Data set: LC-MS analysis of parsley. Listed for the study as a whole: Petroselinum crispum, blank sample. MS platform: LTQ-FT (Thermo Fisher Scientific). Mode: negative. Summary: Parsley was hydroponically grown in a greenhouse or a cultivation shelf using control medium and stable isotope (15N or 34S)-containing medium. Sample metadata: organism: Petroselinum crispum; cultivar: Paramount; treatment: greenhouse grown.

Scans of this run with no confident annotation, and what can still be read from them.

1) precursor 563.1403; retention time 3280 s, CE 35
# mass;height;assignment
269.0883;1.00;C9H17O9-
311.0535;0.03;
413.1938;0.02;
431.1234;0.17;
443.2758;0.04;
Result: Ion formula probably C26H27O14-.
Chance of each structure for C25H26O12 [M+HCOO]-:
6'-Malonyl-3-Glu Medicarpin (NMR), COc1ccc2c(c1)OC1c3ccc(OC4OC(COC(=O)CC(=O)O)C(O)C(O)C4O)cc3OCC21, p=0.30
other, p=0.70

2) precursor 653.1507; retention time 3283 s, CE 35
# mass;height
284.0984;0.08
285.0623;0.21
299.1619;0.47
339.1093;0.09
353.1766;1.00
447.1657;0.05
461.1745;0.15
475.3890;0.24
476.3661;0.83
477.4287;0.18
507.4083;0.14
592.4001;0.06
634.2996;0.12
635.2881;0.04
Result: Ion formula probably C32H28F3N4O4S2-.

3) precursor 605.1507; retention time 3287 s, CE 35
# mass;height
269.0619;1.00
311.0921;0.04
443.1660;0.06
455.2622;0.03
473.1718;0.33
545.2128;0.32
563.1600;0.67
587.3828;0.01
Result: Ion formula probably C28H29O15-. A better scan would help confirm this. Some main peaks are unassigned, so the spectrum may be mixed.

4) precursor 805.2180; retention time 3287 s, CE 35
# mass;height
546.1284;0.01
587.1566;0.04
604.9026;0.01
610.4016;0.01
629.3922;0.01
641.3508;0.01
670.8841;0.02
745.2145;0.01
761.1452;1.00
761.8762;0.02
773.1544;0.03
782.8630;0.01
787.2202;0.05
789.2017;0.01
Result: Ion formula probably C37H41O20-. A better scan would help confirm this. Some main peaks are unassigned, so the spectrum may be mixed.

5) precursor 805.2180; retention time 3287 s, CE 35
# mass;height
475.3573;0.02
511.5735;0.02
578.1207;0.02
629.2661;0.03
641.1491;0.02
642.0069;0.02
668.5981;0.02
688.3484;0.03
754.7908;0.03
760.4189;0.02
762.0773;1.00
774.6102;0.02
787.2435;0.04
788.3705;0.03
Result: Ion formula probably C37H41O20-. A better scan would help confirm this. Some main peaks are unassigned, so the spectrum may be mixed.

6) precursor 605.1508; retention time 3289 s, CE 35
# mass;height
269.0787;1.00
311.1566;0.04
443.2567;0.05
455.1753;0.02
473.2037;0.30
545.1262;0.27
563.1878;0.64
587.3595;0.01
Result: Ion formula probably C28H29O15-. A better scan would help confirm this. Some main peaks are unassigned, so the spectrum may be mixed.

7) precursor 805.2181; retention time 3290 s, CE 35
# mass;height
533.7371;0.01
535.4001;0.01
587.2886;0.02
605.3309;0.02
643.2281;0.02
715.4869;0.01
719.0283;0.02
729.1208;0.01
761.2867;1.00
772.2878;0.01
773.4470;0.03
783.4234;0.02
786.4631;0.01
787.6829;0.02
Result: Ion formula probably C37H41O20-. A better scan would help confirm this. Some main peaks are unassigned, so the spectrum may be mixed.

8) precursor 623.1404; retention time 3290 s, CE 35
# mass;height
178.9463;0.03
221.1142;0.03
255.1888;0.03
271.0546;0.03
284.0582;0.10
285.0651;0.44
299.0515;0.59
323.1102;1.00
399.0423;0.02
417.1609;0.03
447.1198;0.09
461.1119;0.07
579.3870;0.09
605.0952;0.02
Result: Ion formula probably C31H27O14-. A better scan would help confirm this.

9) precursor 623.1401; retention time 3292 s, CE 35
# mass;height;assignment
178.9619;0.04;
271.1444;0.04;
284.0550;0.10;
285.0689;0.46;
286.1069;0.23;C13H18O7-•
299.0640;0.57;
300.1069;0.43;
323.1073;1.00;C23H15O2-
324.0992;0.63;C19H16O5-•
447.1165;0.07;
448.2140;0.09;
461.1595;0.06;C27H25O7-
462.1895;0.06;
580.2335;0.03;
Result: Ion formula probably C31H27O14-. A better scan would help confirm this.

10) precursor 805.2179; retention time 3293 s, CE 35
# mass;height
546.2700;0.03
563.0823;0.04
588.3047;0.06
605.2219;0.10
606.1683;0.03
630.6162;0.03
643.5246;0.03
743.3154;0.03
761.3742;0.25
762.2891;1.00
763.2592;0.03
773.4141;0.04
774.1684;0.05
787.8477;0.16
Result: Ion formula probably C37H41O20-. A better scan would help confirm this. Some main peaks are unassigned, so the spectrum may be mixed.

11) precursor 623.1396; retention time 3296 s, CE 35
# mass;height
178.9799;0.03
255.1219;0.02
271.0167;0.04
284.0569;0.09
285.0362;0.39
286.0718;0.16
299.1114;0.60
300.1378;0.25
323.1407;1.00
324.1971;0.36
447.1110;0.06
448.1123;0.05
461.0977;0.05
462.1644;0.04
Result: Ion formula probably C31H27O14-. A better scan would help confirm this.

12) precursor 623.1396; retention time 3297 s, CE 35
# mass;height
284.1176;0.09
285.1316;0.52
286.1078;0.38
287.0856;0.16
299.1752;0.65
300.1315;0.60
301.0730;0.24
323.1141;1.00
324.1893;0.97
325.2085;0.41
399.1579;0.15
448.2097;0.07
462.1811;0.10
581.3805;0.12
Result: Ion formula probably C31H27O14-. A better scan would help confirm this.

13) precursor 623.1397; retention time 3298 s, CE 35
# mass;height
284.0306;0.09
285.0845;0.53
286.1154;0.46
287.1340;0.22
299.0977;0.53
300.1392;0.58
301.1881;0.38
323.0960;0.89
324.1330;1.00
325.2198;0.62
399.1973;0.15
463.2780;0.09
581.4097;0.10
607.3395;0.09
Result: Ion formula probably C31H27O14-. A better scan would help confirm this.

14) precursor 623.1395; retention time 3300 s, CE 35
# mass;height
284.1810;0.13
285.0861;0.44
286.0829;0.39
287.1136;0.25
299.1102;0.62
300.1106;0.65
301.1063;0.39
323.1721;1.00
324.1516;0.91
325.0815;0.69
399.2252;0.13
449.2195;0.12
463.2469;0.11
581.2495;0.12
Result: Ion formula probably C31H27O14-. A better scan would help confirm this.

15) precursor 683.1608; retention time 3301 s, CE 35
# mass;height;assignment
209.1008;0.04;
251.0838;0.02;
271.0364;0.03;
299.1868;0.03;
300.0445;0.06;
314.0942;0.07;
315.0647;0.26;
329.0943;0.40;
339.2253;0.01;
353.1246;1.00;C17H21O8-
477.1403;0.09;C23H25O11-
491.0553;0.03;
545.2222;0.14;
638.3320;0.02;
Result: Ion formula probably C33H31O16-. A better scan would help confirm this.

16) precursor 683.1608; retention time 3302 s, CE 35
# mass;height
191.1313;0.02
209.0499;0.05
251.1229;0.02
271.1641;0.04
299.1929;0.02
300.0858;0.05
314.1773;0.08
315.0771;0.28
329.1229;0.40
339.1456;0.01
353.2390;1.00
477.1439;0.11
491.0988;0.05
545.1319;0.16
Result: Ion formula probably C33H31O16-. A better scan would help confirm this. Some main peaks are unassigned, so the spectrum may be mixed.

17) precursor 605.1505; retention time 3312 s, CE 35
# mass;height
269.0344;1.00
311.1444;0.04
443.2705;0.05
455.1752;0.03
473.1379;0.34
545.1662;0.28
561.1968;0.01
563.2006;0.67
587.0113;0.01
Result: Ion formula probably C28H29O15-. A better scan would help confirm this. Some main peaks are unassigned, so the spectrum may be mixed.

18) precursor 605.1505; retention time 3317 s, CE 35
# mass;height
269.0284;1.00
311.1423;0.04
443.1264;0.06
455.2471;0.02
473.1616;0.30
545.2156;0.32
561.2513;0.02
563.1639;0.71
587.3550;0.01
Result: Ion formula probably C28H29O15-. A better scan would help confirm this. Some main peaks are unassigned, so the spectrum may be mixed.

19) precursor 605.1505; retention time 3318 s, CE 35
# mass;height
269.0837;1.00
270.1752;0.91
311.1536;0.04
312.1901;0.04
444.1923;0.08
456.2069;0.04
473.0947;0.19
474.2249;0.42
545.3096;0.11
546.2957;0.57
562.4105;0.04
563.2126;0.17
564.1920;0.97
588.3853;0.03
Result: Ion formula probably C28H29O15-. Some main peaks are unassigned, so the spectrum may be mixed.

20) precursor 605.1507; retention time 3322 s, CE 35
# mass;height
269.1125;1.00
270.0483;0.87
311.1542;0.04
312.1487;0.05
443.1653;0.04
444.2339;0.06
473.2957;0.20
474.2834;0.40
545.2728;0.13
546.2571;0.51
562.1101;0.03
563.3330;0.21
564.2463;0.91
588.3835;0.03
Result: Ion formula probably C28H29O15-. A better scan would help confirm this. Some main peaks are unassigned, so the spectrum may be mixed.

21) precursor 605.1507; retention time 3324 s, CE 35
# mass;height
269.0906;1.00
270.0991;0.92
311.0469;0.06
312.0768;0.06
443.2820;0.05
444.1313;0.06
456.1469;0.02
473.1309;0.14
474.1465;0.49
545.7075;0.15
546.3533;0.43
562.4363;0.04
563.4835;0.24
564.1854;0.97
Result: Ion formula probably C28H29O15-. A better scan would help confirm this. Some main peaks are unassigned, so the spectrum may be mixed.

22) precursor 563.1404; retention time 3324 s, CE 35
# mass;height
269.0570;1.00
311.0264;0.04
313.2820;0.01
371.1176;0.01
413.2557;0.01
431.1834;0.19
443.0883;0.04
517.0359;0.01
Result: Ion formula probably C26H27O14-. A better scan would help confirm this. Some main peaks are unassigned, so the spectrum may be mixed.

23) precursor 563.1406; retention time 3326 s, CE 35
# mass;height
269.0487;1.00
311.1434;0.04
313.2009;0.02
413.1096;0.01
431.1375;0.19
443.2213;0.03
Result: Ion formula probably C26H27O14-. A better scan would help confirm this. Some main peaks are unassigned, so the spectrum may be mixed.

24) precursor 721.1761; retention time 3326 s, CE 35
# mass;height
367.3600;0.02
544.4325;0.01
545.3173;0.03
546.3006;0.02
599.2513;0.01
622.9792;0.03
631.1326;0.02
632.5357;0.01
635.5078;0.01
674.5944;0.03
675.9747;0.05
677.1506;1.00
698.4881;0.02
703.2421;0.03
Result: Ranked ion formulas (unconfirmed): C36H33O16- 0.64. If right, neutral C36H34O16, [M-H]-. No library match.

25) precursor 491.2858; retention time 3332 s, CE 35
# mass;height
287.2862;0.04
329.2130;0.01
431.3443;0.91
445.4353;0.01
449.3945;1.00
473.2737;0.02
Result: Ion formula probably C24H43O10-. Some main peaks are unassigned, so the spectrum may be mixed.

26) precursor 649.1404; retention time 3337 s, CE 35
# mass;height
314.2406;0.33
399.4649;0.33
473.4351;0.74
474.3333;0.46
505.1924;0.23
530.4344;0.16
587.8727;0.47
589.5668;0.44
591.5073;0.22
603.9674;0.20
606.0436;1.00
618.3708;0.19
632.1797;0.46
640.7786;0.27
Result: Ion formula probably C29H29O17-. Some main peaks are unassigned, so the spectrum may be mixed.

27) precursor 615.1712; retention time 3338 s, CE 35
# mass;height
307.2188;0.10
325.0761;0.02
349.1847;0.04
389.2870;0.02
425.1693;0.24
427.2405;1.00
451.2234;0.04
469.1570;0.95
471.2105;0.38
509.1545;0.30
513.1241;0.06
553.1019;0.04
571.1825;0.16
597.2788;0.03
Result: Mass differences fit CO2 to 571.1825. Ranked ion formulas (unconfirmed): C22H37N2O14P2- 0.11. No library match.

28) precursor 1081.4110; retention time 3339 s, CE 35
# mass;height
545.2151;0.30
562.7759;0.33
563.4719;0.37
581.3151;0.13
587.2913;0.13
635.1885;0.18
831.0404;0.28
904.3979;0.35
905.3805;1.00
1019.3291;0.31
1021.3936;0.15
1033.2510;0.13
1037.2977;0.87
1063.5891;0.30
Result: Mass differences fit C2H4O2 to 1021.3936, C6H8O6 to 905.3805. Formula: undetermined. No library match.

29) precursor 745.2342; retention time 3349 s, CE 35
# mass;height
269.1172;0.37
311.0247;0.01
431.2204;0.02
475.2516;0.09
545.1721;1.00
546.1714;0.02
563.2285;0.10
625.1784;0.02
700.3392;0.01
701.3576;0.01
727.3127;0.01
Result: Ranked ion formulas (unconfirmed): C30H42N4O16P- 0.15. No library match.
